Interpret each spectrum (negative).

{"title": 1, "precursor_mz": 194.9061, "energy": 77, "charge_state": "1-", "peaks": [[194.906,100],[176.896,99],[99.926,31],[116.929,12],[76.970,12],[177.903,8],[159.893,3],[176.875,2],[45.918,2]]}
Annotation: Likely inorganic or metal-containing ion. (p = 0.80). Observed at 17.9 min.

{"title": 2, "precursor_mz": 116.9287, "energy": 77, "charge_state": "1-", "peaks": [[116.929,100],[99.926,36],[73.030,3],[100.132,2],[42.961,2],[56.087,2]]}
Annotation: Likely inorganic or metal-containing ion. (p = 0.65). Observed at 17.9 min.

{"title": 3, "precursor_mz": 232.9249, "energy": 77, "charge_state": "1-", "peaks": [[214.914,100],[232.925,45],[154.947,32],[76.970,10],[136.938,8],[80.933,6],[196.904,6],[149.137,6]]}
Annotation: Likely inorganic or metal-containing ion. (p = 0.80). Observed at 17.9 min.

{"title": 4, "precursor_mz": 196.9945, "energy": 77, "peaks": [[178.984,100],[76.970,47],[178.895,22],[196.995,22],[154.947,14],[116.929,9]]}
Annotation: Likely inorganic or metal-containing ion. (p = 0.80). Observed at 17.9 min.

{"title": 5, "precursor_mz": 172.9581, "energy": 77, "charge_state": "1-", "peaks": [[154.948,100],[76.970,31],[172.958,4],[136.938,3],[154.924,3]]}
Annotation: Best ion formula, uncertain: C2H5O5S2-. A better scan would help confirm this. (p = 0.70). Observed at 17.9 min.
Fragment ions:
  172.958 precursor
  154.948 C2H3O4S2-
  76.970 CHO2S-

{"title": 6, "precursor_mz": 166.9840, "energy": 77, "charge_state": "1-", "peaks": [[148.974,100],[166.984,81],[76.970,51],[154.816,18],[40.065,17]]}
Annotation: Best ion formula, uncertain: C4H7O3S2-. A better scan would help confirm this. (p = 0.89). Observed at 17.9 min.
Possible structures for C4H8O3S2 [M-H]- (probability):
  CSS(=O)(=O)C=CCO (in silico), p=0.06
  2,3-bis(sulfanyl)oxolane-2,4-diol, OC1COC(O)(S)C1S, p=0.04
  other, p=0.90
Fragment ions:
  166.984 precursor
  148.974 C4H5O2S2-
  76.970 CHO2S-

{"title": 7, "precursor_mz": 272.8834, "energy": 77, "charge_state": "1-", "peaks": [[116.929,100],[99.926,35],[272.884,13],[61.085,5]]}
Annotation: Likely inorganic or metal-containing ion. A better scan would help confirm this. (p = 0.78). Observed at 17.9 min.

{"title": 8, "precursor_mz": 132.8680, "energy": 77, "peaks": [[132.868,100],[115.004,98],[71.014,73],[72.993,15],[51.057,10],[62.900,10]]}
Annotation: No confident match or formula. The spectrum may be mixed. Observed at 17.9 min.

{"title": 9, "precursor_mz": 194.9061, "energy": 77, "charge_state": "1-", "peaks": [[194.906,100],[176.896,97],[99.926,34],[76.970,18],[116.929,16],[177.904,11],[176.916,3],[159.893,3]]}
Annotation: Likely inorganic or metal-containing ion. (p = 0.80). Observed at 17.9 min.

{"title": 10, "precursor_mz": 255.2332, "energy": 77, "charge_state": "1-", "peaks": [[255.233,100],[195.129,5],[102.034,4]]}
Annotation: Ion formula C16H31O2-; adduct and structure open. A better scan would help confirm this. Observed at 17.9 min.

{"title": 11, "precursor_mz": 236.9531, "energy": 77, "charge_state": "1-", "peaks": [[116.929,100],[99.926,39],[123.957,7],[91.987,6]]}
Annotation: Likely inorganic or metal-containing ion. (p = 0.65). Observed at 17.9 min.

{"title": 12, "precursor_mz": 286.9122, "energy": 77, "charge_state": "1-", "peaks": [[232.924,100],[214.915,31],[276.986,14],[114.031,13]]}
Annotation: Likely inorganic or metal-containing ion. A better scan would help confirm this. (p = 0.78). Observed at 17.9 min.

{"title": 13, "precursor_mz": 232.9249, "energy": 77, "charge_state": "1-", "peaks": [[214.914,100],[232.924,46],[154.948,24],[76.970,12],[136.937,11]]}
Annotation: Likely inorganic or metal-containing ion. (p = 0.80). Observed at 17.9 min.

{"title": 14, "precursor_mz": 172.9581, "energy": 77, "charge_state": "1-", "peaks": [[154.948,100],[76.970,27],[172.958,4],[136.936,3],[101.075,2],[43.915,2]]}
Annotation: Best ion formula, uncertain: C2H5O5S2-. A better scan would help confirm this. (p = 0.70). Observed at 17.9 min.
Fragment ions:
  172.958 precursor
  154.948 C2H3O4S2-
  76.970 CHO2S-

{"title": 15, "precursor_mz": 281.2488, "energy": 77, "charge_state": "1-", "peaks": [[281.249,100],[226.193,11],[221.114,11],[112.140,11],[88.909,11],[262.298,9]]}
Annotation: Tentatively the lipid FA 18:1 (C18H34O2, [M-H]-). Observed at 17.9 min.

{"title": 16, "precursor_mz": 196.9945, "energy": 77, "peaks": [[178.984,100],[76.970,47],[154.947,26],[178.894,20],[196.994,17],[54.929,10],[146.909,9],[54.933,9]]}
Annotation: Likely inorganic or metal-containing ion. (p = 0.80). Observed at 17.9 min.

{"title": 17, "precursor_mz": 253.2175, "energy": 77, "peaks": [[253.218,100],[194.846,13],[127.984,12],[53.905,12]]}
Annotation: Ion formula C16H29O2-; adduct and structure open. Observed at 18.0 min.

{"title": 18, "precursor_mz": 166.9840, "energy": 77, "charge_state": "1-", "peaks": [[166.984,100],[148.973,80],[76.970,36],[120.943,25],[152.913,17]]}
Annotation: Likely inorganic or metal-containing ion. (p = 0.65). Observed at 18.0 min.

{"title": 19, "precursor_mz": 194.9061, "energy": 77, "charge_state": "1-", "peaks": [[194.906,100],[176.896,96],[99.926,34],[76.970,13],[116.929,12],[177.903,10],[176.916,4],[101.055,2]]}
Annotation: Likely inorganic or metal-containing ion. (p = 0.80). Observed at 18.0 min.

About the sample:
Sample origin: Escherichia coli
MS platform: Thermo Orbitrap Exploris 240
Strain: clinical isolate
Time: 2 h
Dose: 4x MIC
Material: bacterial cell pellet
Project: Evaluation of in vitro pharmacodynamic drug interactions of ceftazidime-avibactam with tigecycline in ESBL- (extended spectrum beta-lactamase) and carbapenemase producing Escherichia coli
